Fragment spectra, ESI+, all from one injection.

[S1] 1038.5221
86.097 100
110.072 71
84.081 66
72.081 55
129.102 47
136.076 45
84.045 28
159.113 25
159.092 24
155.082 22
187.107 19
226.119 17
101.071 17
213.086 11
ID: Low-mass fragments fit 110.072 C5H8N3+, 101.071 C4H9N2O+, 86.097 C5H12N+, 84.081 C5H10N+, 84.045 C4H6NO+, 72.081 C4H10N+. Elutes at 7.6 min.

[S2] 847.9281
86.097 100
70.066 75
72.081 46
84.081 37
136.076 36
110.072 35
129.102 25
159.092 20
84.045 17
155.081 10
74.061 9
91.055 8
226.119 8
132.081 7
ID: Low-mass fragments fit 110.072 C5H8N3+, 91.055 C7H7+, 86.097 C5H12N+, 84.081 C5H10N+, 84.045 C4H6NO+, 74.061 C3H8NO+, 72.081 C4H10N+, 70.066 C4H8N+. Elutes at 7.6 min.

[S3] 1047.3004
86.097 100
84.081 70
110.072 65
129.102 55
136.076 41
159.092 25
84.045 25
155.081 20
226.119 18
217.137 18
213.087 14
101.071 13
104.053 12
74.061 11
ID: Low-mass fragments fit 110.072 C5H8N3+, 101.071 C4H9N2O+, 86.097 C5H12N+, 84.081 C5H10N+, 84.045 C4H6NO+, 74.061 C3H8NO+. Elutes at 7.6 min.

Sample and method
Acquired on: Q Exactive HF
Run details: run type: blank
Title: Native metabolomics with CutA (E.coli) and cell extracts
Tags: Native metabolomics, CutA
Accession: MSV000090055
